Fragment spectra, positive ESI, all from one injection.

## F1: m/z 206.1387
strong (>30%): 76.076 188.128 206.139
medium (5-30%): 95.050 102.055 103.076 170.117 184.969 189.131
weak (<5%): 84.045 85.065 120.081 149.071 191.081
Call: [M+H]+ of C9H19NO4, probably Dexpanthenol, CC(C)(CO)C(O)C(=O)NCCCO. Likely class: Fatty Acyls. Elutes at 34 s.
Annotated peaks: m/z 76.076 C3H10NO+ | m/z 85.065 C5H9O+ | m/z 95.050 C6H7O+ | m/z 102.055 C4H8NO2+ | m/z 103.076 C5H11O2+ | m/z 120.081 C8H10N+ (CH10O4 lost) | m/z 170.117 C9H16NO2+ (2 H2O lost) | m/z 188.128 C9H18NO3+ (H2O lost) | m/z 206.139 precursor
Possible structures for C9H19NO4 [M+H]+ (probability): Dexpanthenol, CC(C)(CO)C(O)C(=O)NCCCO: 0.83 | none of these: 0.17

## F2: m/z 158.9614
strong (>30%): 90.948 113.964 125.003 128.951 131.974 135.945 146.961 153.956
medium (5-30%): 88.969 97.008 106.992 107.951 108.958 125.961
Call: Reads as inorganic or metal-containing ion. Elutes at 34 s.

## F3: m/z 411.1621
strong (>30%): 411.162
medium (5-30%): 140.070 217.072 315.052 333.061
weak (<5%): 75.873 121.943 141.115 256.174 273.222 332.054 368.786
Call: Ion formula C18H28NaO9+; adduct and structure open. Another ion of the same compound would help confirm this. Elutes at 34 s.

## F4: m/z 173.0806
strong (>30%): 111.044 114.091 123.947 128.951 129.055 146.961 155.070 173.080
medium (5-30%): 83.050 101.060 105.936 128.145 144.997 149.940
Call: Ion formula C8H13O4+; adduct and structure open. This scan alone may not settle the call. Much of the strong signal is not assigned to this ion. Elutes at 35 s.

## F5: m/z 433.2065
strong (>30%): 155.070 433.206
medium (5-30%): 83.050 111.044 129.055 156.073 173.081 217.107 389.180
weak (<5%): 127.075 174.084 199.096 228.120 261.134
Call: [M+H]+ of C20H32O10; best candidate, uncertain: 1,4,7,14,17,20-hexaoxacyclohexacosane-8,13,21,26-tetrone, O=C1CCCCC(=O)OCCOCCOC(=O)CCCCC(=O)OCCOCCO1. Likely class: Carboxylic acids and derivatives. Elutes at 36 s.
Annotated peaks: m/z 83.050 C5H7O+ | m/z 111.044 C6H7O2+ | m/z 127.075 C7H11O2+ | m/z 129.055 C6H9O3+ | m/z 173.081 C8H13O4+ | m/z 217.107 C10H17O5+ | m/z 389.180 C18H29O9+ (C2H4O lost) | m/z 433.206 precursor
Possible structures for C20H32O10 [M+H]+ (probability): 1,4,7,14,17,20-hexaoxacyclohexacosane-8,13,21,26-tetrone, O=C1CCCCC(=O)OCCOCCOC(=O)CCCCC(=O)OCCOCCO1: 0.67 | none of these: 0.33

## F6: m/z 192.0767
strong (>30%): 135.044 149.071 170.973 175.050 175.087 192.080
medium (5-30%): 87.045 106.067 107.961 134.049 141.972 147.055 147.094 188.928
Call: Ion C9H10N3O2+, likely [M+H]+ of C9H9N3O2; structure open. Elutes at 36 s.
Annotated peaks: m/z 87.045 C4H7O2+ | m/z 106.067 C7H8N+ (C2H2N2O2 lost) | m/z 135.044 C8H7O2+ (CH3N3 lost) | m/z 147.055 C8H7N2O+ (CH3NO lost) | m/z 149.071 C8H9N2O+ (HNCO lost) | m/z 175.050 C9H7N2O2+ (NH3 lost)

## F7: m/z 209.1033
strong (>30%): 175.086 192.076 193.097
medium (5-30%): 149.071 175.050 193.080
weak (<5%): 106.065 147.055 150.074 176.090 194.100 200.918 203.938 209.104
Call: Ion C9H13N4O2+, likely [M+H]+ of C9H12N4O2; structure open. Elutes at 37 s.
Annotated peaks: m/z 149.071 C8H9N2O+ (CH4N2O lost) | m/z 192.076 C9H10N3O2+ (NH3 lost) | m/z 209.104 precursor
Possible structures for C9H12N4O2 [M+H]+ (probability): [3-(carbamoylamino)-4-methylphenyl]urea, Cc1ccc(NC(N)=O)cc1NC(N)=O: 0.41 | [3-(carbamoylamino)-2-methylphenyl]urea, Cc1c(NC(N)=O)cccc1NC(N)=O: 0.03 | none of these: 0.56

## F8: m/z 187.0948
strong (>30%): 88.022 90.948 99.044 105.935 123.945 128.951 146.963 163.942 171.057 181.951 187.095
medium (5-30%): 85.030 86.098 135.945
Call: Reads as inorganic or metal-containing ion. This scan alone may not settle the call. Elutes at 38 s.

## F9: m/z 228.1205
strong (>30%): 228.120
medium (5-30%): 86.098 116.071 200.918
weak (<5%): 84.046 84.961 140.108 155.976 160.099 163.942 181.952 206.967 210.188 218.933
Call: [M+Na]+ of C9H19NO4; best candidate, uncertain: Dexpanthenol, CC(C)(CO)C(O)C(=O)NCCCO. Another ion of the same compound would help confirm this. Elutes at 38 s.
Annotated peaks: m/z 84.046 C4H6NO+ | m/z 86.098 C5H12N+ | m/z 116.071 C5H10NO2+ | m/z 140.108 C8H14NO+ (CH5NaO3 lost) | m/z 160.099 C7H14NO3+ (C2H5NaO lost) | m/z 228.120 precursor

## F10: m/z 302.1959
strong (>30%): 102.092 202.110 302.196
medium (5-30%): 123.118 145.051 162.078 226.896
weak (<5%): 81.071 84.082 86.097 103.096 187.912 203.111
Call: [M+H]+ of C15H27NO5; best candidate, uncertain: CC1(C)CC(OC(=O)CCC(=O)O)CC(C)(C)N1CCO. Elutes at 38 s.
Annotated peaks: m/z 81.071 C6H9+ | m/z 84.082 C5H10N+ | m/z 86.097 C5H12N+ | m/z 102.092 C5H12NO+ | m/z 123.118 C9H15+ | m/z 145.051 C6H9O4+ | m/z 162.078 C6H12NO4+ | m/z 302.196 precursor
Possible structures for C15H27NO5 [M+H]+ (probability): CC1(C)CC(OC(=O)CCC(=O)O)CC(C)(C)N1CCO: 0.58 | CC1(C)CC(O)CC(C)(C)N1CCOC(=O)CCC(=O)O: 0.05 | CCON1C(C)(C)CC(OC(=O)CCC(=O)O)CC1(C)C: 0.04 | CC(O)N1C(C)(C)CC(OC(=O)CCC(=O)O)CC1(C)C: 0.03 | none of these: 0.30

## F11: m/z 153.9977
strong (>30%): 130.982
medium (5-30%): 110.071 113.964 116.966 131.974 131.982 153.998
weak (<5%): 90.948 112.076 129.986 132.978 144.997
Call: Reads as inorganic or metal-containing ion. Elutes at 39 s.

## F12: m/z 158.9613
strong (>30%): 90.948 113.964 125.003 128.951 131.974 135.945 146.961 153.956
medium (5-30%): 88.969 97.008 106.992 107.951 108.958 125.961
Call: Reads as inorganic or metal-containing ion. Elutes at 40 s.

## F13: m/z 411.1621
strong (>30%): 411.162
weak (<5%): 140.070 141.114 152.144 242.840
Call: Ion formula C18H28NaO9+; adduct and structure open. Another ion of the same compound would help confirm this. Elutes at 40 s.

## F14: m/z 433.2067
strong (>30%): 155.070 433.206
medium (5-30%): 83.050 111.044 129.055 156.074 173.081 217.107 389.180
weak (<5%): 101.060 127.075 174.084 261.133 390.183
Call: [M+H]+ of C20H32O10; best candidate, uncertain: 1,4,7,14,17,20-hexaoxacyclohexacosane-8,13,21,26-tetrone, O=C1CCCCC(=O)OCCOCCOC(=O)CCCCC(=O)OCCOCCO1. Likely class: Carboxylic acids and derivatives. Elutes at 42 s.
Annotated peaks: m/z 83.050 C5H7O+ | m/z 111.044 C6H7O2+ | m/z 129.055 C6H9O3+ | m/z 173.081 C8H13O4+ | m/z 217.107 C10H17O5+ | m/z 389.180 C18H29O9+ (C2H4O lost) | m/z 433.206 precursor
Possible structures for C20H32O10 [M+H]+ (probability): 1,4,7,14,17,20-hexaoxacyclohexacosane-8,13,21,26-tetrone, O=C1CCCCC(=O)OCCOCCOC(=O)CCCCC(=O)OCCOCCO1: 0.67 | none of these: 0.33

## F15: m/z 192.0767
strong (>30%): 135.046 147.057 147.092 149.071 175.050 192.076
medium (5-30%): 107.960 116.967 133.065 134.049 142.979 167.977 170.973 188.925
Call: Ion C9H10N3O2+, likely [M+H]+ of C9H9N3O2; structure open. Elutes at 42 s.
Annotated peaks: m/z 135.046 C8H7O2+ (CH3N3 lost) | m/z 147.057 C8H7N2O+ (CH3NO lost) | m/z 149.071 C8H9N2O+ (HNCO lost) | m/z 175.050 C9H7N2O2+ (NH3 lost) | m/z 192.076 precursor

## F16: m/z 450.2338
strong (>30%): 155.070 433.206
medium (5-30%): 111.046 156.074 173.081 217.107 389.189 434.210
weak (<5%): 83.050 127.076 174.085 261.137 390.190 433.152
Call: [M+NH4]+ of C20H32O10, probably 1,4,7,14,17,20-hexaoxacyclohexacosane-8,13,21,26-tetrone, O=C1CCCCC(=O)OCCOCCOC(=O)CCCCC(=O)OCCOCCO1. Likely class: Carboxylic acids and derivatives. Elutes at 42 s.
Annotated peaks: m/z 111.046 C6H7O2+ | m/z 173.081 C8H13O4+ | m/z 217.107 C10H17O5+ | m/z 433.206 C20H33O10+ (NH3 lost)
Possible structures for C20H32O10 [M+NH4]+ (probability): 1,4,7,14,17,20-hexaoxacyclohexacosane-8,13,21,26-tetrone, O=C1CCCCC(=O)OCCOCCOC(=O)CCCCC(=O)OCCOCCO1: 0.73 | none of these: 0.27

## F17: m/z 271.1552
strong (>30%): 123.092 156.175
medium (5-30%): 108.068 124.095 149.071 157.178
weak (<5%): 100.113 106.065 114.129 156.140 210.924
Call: Ion formula probably C15H19N4O+. Elutes at 42 s.
Annotated peaks: m/z 106.065 C7H8N+ | m/z 123.092 C7H11N2+ | m/z 149.071 C8H9N2O+
Possible structures for C15H18N4O [M+H]+ (probability): 1,3-bis(5-amino-2-methylphenyl)urea, Cc1ccc(N)cc1NC(=O)Nc1cc(N)ccc1C: 0.45 | 1,3-bis(3-amino-4-methylphenyl)urea, Cc1ccc(NC(=O)Nc2ccc(C)c(N)c2)cc1N: 0.05 | 1,3-bis(3-amino-2-methylphenyl)urea, Cc1c(N)cccc1NC(=O)Nc1cccc(N)c1C: 0.03 | none of these: 0.47

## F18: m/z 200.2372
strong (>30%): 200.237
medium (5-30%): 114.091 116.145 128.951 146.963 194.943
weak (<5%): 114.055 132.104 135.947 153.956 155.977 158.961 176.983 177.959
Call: Ion formula probably C13H30N+. This scan alone may not settle the call. Elutes at 43 s.

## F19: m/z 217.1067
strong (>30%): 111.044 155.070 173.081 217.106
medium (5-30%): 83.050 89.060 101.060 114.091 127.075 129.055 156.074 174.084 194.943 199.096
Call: [M+H]+ of C10H16O5; best candidate, uncertain: Lactone G (AA-DEG), O=C1CCCCC(=O)OCCOCCO1. Elutes at 43 s.
Annotated peaks: m/z 83.050 C5H7O+ | m/z 89.060 C4H9O2+ | m/z 101.060 C5H9O2+ | m/z 111.044 C6H7O2+ | m/z 127.075 C7H11O2+ (C3H6O3 lost) | m/z 129.055 C6H9O3+ (C4H8O2 lost) | m/z 173.081 C8H13O4+ (C2H4O lost) | m/z 199.096 C10H15O4+ (H2O lost) | m/z 217.106 precursor
Possible structures for C10H16O5 [M+H]+ (probability): Lactone G (AA-DEG), O=C1CCCCC(=O)OCCOCCO1: 0.63 | none of these: 0.37

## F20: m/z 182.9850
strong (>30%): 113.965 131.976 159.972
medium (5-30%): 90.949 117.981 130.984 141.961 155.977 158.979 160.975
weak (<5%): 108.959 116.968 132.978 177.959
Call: Reads as inorganic or metal-containing ion. Elutes at 43 s.

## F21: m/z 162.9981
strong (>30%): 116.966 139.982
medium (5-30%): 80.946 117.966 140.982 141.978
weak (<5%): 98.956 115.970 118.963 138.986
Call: Reads as inorganic or metal-containing ion. Elutes at 44 s.

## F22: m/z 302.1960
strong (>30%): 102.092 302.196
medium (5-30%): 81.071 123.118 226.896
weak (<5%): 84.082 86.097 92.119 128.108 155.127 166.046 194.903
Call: [M+H]+ of C15H27NO5; best candidate, uncertain: CC1(C)CC(OC(=O)CCC(=O)O)CC(C)(C)N1CCO. Elutes at 44 s.
Annotated peaks: m/z 81.071 C6H9+ | m/z 102.092 C5H12NO+ | m/z 123.118 C9H15+ | m/z 302.196 precursor
Possible structures for C15H27NO5 [M+H]+ (probability): CC1(C)CC(OC(=O)CCC(=O)O)CC(C)(C)N1CCO: 0.64 | CC1(C)CC(O)CC(C)(C)N1CCOC(=O)CCC(=O)O: 0.05 | CCON1C(C)(C)CC(OC(=O)CCC(=O)O)CC1(C)C: 0.04 | CC(O)N1C(C)(C)CC(OC(=O)CCC(=O)O)CC1(C)C: 0.03 | none of these: 0.24

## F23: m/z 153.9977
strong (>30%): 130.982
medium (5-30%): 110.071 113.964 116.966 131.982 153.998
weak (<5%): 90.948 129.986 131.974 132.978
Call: Reads as inorganic or metal-containing ion. Elutes at 45 s.

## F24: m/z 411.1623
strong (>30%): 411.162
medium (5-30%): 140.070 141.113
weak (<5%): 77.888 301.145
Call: Ion formula C18H28NaO9+; adduct and structure open. Another ion of the same compound would help confirm this. Elutes at 46 s.

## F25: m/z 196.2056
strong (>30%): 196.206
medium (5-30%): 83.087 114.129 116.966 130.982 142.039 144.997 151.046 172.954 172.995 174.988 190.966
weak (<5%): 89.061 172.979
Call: Ion formula probably C13H26N+. Elutes at 46 s.

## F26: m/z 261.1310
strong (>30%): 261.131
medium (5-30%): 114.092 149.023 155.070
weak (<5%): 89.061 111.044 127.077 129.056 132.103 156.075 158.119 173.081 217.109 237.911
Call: Likely magnesium adduct ion: MgC12H19N3O2+. Elutes at 47 s.

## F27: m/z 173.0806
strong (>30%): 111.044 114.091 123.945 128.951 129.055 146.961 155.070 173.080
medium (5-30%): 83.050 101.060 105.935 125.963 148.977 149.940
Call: Ion formula C8H13O4+; adduct and structure open. Possibly formed in the source. Elutes at 47 s.

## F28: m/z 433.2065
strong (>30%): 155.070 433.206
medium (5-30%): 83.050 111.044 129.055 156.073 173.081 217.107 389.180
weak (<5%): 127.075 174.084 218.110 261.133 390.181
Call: [M+H]+ of C20H32O10; best candidate, uncertain: 1,4,7,14,17,20-hexaoxacyclohexacosane-8,13,21,26-tetrone, O=C1CCCCC(=O)OCCOCCOC(=O)CCCCC(=O)OCCOCCO1. Likely class: Carboxylic acids and derivatives. Elutes at 47 s.
Annotated peaks: m/z 83.050 C5H7O+ | m/z 111.044 C6H7O2+ | m/z 127.075 C7H11O2+ | m/z 129.055 C6H9O3+ | m/z 173.081 C8H13O4+ | m/z 217.107 C10H17O5+ | m/z 389.180 C18H29O9+ (C2H4O lost) | m/z 433.206 precursor
Possible structures for C20H32O10 [M+H]+ (probability): 1,4,7,14,17,20-hexaoxacyclohexacosane-8,13,21,26-tetrone, O=C1CCCCC(=O)OCCOCCOC(=O)CCCCC(=O)OCCOCCO1: 0.67 | none of these: 0.33

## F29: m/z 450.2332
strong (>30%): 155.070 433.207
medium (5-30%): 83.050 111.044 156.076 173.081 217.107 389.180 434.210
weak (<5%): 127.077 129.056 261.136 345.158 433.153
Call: [M+NH4]+ of C20H32O10, probably 1,4,7,14,17,20-hexaoxacyclohexacosane-8,13,21,26-tetrone, O=C1CCCCC(=O)OCCOCCOC(=O)CCCCC(=O)OCCOCCO1. Likely class: Carboxylic acids and derivatives. Elutes at 48 s.
Annotated peaks: m/z 83.050 C5H7O+ | m/z 111.044 C6H7O2+ | m/z 173.081 C8H13O4+ | m/z 217.107 C10H17O5+ | m/z 389.180 C18H29O9+ (C2H7NO lost) | m/z 433.207 C20H33O10+ (NH3 lost)
Possible structures for C20H32O10 [M+NH4]+ (probability): 1,4,7,14,17,20-hexaoxacyclohexacosane-8,13,21,26-tetrone, O=C1CCCCC(=O)OCCOCCOC(=O)CCCCC(=O)OCCOCCO1: 0.74 | none of these: 0.26

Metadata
Species: Homo sapiens
MS platform: Q Exactive
Study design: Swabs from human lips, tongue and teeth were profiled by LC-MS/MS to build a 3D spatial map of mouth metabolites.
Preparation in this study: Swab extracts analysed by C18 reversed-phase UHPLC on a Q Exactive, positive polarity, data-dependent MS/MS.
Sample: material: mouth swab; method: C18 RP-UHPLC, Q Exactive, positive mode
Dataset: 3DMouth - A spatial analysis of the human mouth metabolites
Keywords: Human, Swab, Mouth, Teeth
